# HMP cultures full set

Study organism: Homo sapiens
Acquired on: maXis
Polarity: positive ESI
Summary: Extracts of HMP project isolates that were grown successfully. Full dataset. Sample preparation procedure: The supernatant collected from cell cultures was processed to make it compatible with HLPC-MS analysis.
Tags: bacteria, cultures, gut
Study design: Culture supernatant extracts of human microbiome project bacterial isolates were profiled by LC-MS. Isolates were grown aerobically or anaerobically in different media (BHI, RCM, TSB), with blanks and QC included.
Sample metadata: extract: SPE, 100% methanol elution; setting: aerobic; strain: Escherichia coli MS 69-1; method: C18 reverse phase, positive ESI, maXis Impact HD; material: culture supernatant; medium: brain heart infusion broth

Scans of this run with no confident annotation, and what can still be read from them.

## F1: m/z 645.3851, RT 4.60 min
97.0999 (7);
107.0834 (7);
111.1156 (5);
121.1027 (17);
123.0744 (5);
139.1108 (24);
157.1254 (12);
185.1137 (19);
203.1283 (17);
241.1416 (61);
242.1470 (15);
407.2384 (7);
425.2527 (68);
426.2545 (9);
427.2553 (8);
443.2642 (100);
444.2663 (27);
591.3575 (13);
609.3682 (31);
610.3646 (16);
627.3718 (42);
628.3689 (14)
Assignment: Best ion formula, uncertain: C33H57O12+.
Peaks: 97.0999 = C7H13+; 111.1156 = C8H15+; 139.1108 = C9H15O+; 203.1283 = C10H19O4+; 241.1416 = C13H21O4+; 425.2527 = C23H37O7+; 443.2642 = C23H39O8+; 610.3646 = C33H54O10+•; 627.3718 = C33H55O11+

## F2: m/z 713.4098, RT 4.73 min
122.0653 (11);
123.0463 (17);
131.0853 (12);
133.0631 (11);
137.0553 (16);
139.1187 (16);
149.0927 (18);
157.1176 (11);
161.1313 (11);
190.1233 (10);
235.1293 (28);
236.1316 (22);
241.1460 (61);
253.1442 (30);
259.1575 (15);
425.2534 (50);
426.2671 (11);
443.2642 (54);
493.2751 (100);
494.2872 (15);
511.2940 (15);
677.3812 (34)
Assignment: Low-mass fragments fit 131.0853 C10H11+.

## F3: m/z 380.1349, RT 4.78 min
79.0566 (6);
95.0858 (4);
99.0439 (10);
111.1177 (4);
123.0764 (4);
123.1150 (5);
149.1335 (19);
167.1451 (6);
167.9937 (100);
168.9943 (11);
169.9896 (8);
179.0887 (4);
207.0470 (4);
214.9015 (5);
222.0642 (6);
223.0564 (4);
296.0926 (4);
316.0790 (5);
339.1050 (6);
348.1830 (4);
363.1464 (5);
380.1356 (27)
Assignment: Formula candidates: C18H21F2N3O2P+ 0.58. Top candidate: [M+H]+ of C18H20F2N3O2P.
